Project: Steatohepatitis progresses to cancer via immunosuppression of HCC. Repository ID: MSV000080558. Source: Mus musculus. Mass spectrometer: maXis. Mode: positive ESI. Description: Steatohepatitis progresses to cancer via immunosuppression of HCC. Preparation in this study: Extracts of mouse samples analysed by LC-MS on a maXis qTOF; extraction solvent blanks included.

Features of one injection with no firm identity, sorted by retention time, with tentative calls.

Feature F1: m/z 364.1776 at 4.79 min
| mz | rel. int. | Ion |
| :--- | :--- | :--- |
| 123.1126 | 118 |  |
| 133.0995 | 111 | C10H13+ |
| 145.0990 | 137 | C11H13+ |
| 147.0788 | 111 | C10H11O+ |
| 147.1133 | 105 |  |
| 149.0952 | 162 | C10H13O+ |
| 153.1282 | 140 | C10H17O+ |
| 165.0911 | 999 | C10H13O2+ |
| 166.0984 | 143 |  |
| 167.0645 | 108 |  |
| 167.0852 | 115 | C13H11+ |
| 179.0724 | 146 | C7H15O3S+ |
| 182.1652 | 124 |  |
| 184.1074 | 140 |  |
| 203.1286 | 159 | C10H19O4+ |
| 208.1264 | 118 |  |
| 237.1715 | 172 |  |
| 245.0810 | 888 | C11H17O4S+ |
| 246.0814 | 165 |  |
| 267.1781 | 165 | C12H27O6+ |
| 283.1700 | 232 |  |
| 301.1469 | 779 | C15H25O4S+ |
| 303.1915 | 169 |  |
| 329.1404 | 159 | C16H25O5S+ |
| 329.1725 | 143 |  |
| 330.1868 | 146 | C16H28NO6+ |
| 331.1611 | 165 |  |
| 342.2423 | 127 |  |
| 345.1801 | 194 |  |
| 346.2002 | 156 |  |
| 347.1485 | 512 | C16H27O6S+ |
| 348.1469 | 108 | C15H26NO6S+ |
| 349.2235 | 118 |  |
| 352.6741 | 150 |  |
| 356.1588 | 111 |  |
| 362.2682 | 165 |  |
Call: Ion C16H30NO6S+, likely [M+NH4]+ of C16H26O6S; structure open. A better scan would help confirm this. Estimated probability 0.84.

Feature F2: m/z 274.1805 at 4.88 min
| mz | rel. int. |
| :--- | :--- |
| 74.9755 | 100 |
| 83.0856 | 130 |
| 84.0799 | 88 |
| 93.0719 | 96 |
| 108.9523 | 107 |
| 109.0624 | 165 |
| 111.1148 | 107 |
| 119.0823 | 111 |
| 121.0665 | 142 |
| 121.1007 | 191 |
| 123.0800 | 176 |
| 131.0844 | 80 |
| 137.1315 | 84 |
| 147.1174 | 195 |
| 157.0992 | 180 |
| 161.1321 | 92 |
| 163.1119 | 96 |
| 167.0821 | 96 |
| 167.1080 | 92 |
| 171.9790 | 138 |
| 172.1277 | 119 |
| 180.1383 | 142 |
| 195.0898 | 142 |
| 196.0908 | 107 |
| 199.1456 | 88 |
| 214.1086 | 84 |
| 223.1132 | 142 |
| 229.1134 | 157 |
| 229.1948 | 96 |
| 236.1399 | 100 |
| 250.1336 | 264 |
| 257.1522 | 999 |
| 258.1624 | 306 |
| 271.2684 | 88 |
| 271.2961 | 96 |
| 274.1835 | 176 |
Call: Neutral losses: NH3 to 257.1522. Tentative formulas, best first: C17H24NO2+ (56% of fragment height). The first would be C17H23NO2 as [M+H]+. If C17H24NO2+: assigned ions: 257.1522 C17H21O2+, 199.1456 C15H19+, 180.1383 C11H18NO+, 163.1119 C11H15O+, 161.1321 C12H17+, 157.0992 C12H13+, 147.1174 C11H15+, 137.1315 C10H17+, 131.0844 C10H11+, 123.0800 C8H11O+, 121.1007 C9H13+, 111.1148 C8H15+, 109.0624 C7H9O+, 84.0799 C5H10N+, 83.0856 C6H11+. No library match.

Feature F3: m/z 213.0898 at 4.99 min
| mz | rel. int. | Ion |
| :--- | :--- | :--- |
| 83.0510 | 45 |  |
| 84.9569 | 40 |  |
| 91.0572 | 57 |  |
| 107.0479 | 103 | C7H7O+ |
| 115.0543 | 57 | C9H7+ |
| 135.0438 | 327 | C8H7O2+ |
| 135.1208 | 21 |  |
| 155.0825 | 31 |  |
| 165.0683 | 89 | C13H9+ |
| 166.0744 | 40 |  |
| 167.0144 | 42 |  |
| 167.0886 | 24 |  |
| 173.0572 | 52 | C11H9O2+ |
| 176.0494 | 28 |  |
| 177.0719 | 49 |  |
| 180.0595 | 33 |  |
| 195.0787 | 111 | C14H11O+ |
| 195.1322 | 35 |  |
| 196.0822 | 73 |  |
| 211.0730 | 21 |  |
| 213.0902 | 999 | C14H13O2+ precursor |
Call: Ion C14H13O2+, likely [M+H]+ of C14H12O2; structure open. Estimated probability 0.87.
Possible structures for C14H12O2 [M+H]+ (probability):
- Pinosylvin, Oc1cc(O)cc(C=Cc2ccccc2)c1: 0.17
- 2-Benzylbenzoic acid, O=C(O)c1ccccc1Cc1ccccc1: 0.05
- 4-[(E)-2-phenylethenyl]benzene-1,2-diol, Oc1ccc(C=Cc2ccccc2)cc1O: 0.04
- other: 0.74

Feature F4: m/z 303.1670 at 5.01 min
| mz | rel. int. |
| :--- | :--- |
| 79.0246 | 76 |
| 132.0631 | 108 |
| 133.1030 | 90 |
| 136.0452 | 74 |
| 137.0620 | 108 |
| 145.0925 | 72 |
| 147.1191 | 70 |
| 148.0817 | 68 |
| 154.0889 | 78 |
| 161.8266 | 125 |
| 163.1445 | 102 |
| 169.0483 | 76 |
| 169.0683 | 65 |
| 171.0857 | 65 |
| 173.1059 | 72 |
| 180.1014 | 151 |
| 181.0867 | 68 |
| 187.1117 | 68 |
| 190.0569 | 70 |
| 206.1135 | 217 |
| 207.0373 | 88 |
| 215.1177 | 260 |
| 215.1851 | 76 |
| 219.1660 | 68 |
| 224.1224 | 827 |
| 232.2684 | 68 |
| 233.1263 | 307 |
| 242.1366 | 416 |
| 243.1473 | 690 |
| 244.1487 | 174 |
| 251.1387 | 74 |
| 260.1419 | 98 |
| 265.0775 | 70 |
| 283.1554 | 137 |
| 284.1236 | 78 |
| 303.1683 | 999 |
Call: Ion formula probably C17H23N2O3+. A better scan would help confirm this.

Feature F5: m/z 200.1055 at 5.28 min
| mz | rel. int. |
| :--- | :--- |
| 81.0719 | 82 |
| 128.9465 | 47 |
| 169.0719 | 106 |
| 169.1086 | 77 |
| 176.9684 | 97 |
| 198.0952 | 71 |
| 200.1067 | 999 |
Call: Ion formula probably C13H14NO+. A better scan would help confirm this.

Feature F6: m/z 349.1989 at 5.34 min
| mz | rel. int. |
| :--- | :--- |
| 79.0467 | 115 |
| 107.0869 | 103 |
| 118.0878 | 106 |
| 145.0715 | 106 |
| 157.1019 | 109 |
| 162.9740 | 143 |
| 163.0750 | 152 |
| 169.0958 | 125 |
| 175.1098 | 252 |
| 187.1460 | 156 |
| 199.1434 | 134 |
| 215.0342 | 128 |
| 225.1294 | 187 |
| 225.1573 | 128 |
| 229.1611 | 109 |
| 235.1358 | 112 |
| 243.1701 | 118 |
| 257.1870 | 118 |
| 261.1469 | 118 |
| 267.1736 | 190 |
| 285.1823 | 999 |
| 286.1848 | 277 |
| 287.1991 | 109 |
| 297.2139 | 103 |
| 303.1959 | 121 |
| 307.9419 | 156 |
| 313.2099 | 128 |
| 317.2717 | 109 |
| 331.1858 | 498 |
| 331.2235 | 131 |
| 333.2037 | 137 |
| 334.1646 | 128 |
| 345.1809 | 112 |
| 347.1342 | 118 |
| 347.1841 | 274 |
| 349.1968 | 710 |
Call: Ion C20H29O5+, likely [M+H]+ of C20H28O5; structure open.

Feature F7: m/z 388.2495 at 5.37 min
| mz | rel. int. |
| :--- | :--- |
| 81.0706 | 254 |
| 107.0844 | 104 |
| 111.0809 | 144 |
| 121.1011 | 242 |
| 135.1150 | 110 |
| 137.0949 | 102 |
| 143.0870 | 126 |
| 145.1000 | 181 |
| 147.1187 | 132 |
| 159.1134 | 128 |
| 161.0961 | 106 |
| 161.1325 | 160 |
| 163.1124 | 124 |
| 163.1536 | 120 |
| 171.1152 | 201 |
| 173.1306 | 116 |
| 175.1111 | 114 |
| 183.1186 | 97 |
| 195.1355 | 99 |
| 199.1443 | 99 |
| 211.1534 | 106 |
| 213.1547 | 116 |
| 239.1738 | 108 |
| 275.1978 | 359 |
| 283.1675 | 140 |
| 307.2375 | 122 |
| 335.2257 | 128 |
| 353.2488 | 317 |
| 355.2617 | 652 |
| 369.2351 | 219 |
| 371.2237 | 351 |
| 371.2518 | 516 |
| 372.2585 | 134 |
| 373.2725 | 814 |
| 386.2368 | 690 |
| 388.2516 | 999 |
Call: Neutral losses: NH3 to 371.2237. By mass alone: 163.1536 C6H19N4O+, 121.1011 C9H13+, 81.0706 C6H9+. No confident formula. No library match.

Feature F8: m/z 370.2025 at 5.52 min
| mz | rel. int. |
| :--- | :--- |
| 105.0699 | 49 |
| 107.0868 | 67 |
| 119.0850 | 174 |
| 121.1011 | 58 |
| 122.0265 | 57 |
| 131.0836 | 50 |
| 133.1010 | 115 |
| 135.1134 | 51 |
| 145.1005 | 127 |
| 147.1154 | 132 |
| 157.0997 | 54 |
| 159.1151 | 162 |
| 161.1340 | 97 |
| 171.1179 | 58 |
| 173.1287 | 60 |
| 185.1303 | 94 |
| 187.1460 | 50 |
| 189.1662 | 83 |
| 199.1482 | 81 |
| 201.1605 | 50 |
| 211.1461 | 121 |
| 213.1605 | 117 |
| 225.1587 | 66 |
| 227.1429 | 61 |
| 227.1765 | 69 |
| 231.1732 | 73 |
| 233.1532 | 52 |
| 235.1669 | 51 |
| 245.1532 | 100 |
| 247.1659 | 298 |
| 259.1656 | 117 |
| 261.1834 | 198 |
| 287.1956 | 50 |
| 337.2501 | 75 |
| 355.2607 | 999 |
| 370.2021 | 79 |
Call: By mass alone: 121.1011 C9H13+, 107.0868 C8H11+. No confident formula. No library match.

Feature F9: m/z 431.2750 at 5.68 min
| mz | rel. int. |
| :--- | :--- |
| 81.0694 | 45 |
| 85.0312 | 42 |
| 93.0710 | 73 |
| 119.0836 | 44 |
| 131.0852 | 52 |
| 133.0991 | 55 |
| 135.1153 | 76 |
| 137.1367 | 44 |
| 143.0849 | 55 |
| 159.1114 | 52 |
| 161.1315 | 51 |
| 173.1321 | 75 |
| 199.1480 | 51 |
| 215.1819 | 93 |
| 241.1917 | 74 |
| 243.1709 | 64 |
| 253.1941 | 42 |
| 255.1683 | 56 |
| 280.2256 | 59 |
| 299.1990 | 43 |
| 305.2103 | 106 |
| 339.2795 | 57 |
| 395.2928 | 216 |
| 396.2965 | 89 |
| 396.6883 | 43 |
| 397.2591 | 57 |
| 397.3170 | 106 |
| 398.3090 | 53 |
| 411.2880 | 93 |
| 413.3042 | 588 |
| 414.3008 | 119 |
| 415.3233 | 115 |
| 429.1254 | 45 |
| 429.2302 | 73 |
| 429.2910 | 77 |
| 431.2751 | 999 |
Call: Ion formula probably C24H40NaO5+. A better scan would help confirm this.

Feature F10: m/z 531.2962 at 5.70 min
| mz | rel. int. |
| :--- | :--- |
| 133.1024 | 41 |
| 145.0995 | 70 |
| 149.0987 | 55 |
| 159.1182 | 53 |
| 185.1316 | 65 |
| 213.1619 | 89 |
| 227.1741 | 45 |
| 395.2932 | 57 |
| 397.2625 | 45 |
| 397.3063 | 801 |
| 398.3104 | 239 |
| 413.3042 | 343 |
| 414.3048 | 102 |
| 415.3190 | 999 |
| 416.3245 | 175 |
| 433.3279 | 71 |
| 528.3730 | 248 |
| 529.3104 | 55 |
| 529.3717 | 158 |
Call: Ion formula C27H47O8S+; adduct and structure open. Much of the strong signal is not assigned to this ion.

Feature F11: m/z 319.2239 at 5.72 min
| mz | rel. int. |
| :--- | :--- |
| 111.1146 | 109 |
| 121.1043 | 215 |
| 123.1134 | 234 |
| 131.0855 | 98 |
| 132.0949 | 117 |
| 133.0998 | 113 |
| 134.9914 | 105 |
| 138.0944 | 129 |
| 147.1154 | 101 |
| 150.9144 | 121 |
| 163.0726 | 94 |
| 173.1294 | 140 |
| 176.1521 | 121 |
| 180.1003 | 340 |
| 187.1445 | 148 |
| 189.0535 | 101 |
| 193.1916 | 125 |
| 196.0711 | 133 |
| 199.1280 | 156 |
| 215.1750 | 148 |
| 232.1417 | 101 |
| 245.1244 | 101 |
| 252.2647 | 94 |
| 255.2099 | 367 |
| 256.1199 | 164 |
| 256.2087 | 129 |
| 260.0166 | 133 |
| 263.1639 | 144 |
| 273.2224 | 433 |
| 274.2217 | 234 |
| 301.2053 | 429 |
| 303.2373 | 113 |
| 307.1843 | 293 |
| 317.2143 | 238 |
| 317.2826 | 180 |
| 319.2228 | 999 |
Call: Ion formula probably C20H31O3+. Much of the strong signal is not assigned to this ion.

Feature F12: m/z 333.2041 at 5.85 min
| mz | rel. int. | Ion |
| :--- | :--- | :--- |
| 109.1020 | 82 | C8H13+ |
| 131.0836 | 113 | C10H11+ |
| 135.0769 | 102 |  |
| 135.1150 | 193 | C10H15+ |
| 143.0367 | 117 |  |
| 147.0827 | 113 |  |
| 147.1176 | 96 | C11H15+ |
| 149.1297 | 125 |  |
| 157.1031 | 113 |  |
| 159.1176 | 86 | C12H15+ |
| 161.0968 | 90 | C11H13O+ |
| 163.0755 | 298 | C10H11O2+ |
| 165.0900 | 151 | C10H13O2+ |
| 167.1024 | 179 |  |
| 173.0962 | 109 | C12H13O+ |
| 180.0994 | 169 |  |
| 187.1144 | 102 |  |
| 189.0887 | 92 | C12H13O2+ |
| 193.1228 | 94 | C12H17O2+ |
| 203.1062 | 223 | C13H15O2+ |
| 204.1071 | 84 |  |
| 205.1157 | 96 |  |
| 240.0574 | 100 |  |
| 269.1838 | 303 |  |
| 271.2025 | 113 | C19H27O+ |
| 285.1844 | 961 | C19H25O2+ |
| 286.1871 | 412 |  |
| 287.1989 | 999 | C19H27O2+ |
| 288.2014 | 113 |  |
| 289.2154 | 277 | C19H29O2+ |
| 297.1827 | 316 | C20H25O2+ |
| 313.2202 | 92 |  |
| 315.1915 | 509 | C20H27O3+ |
| 316.1991 | 245 |  |
| 331.1928 | 92 |  |
| 333.2035 | 742 | C20H29O4+ precursor |
Call: Ion C20H29O4+, likely [M+H]+ of C20H28O4; structure open. Estimated probability 0.80.

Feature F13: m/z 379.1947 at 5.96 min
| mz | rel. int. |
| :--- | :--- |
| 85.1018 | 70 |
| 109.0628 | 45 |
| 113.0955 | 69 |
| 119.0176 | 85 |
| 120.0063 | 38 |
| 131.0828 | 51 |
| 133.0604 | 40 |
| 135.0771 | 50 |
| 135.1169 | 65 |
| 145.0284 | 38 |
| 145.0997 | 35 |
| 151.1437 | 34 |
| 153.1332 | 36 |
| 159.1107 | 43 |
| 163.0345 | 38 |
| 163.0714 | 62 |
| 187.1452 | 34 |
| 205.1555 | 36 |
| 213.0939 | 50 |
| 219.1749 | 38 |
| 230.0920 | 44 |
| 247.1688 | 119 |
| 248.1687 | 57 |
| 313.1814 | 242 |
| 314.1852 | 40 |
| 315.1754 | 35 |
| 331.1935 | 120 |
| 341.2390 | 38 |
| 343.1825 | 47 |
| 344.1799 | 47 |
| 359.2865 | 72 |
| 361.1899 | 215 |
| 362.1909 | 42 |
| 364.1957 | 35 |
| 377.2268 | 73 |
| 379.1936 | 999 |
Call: Neutral losses: CH4S to 331.1935. By mass alone: 135.1169 C10H15+, 85.1018 C6H13+. No confident formula. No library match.

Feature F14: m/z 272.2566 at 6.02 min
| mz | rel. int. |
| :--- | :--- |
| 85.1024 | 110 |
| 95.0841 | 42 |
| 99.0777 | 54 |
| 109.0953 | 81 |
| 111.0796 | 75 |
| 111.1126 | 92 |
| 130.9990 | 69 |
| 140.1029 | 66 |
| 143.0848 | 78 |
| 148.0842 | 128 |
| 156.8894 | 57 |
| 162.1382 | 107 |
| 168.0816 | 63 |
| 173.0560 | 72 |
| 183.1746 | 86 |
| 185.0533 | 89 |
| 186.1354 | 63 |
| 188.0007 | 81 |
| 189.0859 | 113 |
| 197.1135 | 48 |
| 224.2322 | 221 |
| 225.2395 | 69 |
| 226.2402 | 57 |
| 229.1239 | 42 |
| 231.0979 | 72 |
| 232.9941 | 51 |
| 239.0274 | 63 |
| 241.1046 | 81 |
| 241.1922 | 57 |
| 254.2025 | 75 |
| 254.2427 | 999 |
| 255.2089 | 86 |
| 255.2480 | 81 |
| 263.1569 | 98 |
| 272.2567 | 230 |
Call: Ion formula probably C16H34NO2+.

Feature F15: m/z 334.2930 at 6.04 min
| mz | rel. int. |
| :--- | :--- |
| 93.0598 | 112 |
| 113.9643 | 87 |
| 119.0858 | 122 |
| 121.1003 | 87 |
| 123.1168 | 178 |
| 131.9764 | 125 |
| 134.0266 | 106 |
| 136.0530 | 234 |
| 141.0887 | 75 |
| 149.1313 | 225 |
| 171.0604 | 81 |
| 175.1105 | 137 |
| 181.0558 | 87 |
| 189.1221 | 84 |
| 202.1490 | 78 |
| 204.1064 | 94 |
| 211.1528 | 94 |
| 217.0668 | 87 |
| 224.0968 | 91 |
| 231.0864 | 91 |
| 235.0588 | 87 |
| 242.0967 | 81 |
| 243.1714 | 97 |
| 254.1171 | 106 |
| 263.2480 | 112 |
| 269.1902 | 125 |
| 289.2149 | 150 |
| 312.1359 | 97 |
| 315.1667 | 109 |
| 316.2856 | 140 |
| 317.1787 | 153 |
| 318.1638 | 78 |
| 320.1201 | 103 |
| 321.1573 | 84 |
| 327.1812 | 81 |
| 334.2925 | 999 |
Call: Ion formula probably C18H40NO4+. A better scan would help confirm this.

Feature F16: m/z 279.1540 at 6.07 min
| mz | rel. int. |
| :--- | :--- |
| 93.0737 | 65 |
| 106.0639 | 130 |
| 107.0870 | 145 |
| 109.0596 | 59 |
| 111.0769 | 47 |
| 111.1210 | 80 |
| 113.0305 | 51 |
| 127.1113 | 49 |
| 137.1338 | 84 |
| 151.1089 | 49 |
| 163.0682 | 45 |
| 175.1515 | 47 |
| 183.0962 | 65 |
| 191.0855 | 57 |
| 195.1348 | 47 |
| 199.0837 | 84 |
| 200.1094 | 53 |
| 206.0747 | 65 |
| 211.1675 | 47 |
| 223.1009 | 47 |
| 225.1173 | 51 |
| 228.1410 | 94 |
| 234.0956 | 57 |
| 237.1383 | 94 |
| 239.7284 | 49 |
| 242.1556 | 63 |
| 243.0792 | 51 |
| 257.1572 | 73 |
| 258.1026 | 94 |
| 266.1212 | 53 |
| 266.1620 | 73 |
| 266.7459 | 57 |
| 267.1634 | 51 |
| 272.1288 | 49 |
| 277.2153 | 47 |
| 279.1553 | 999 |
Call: Ion formula probably C14H24NaO4+. This ion alone may not settle the call.
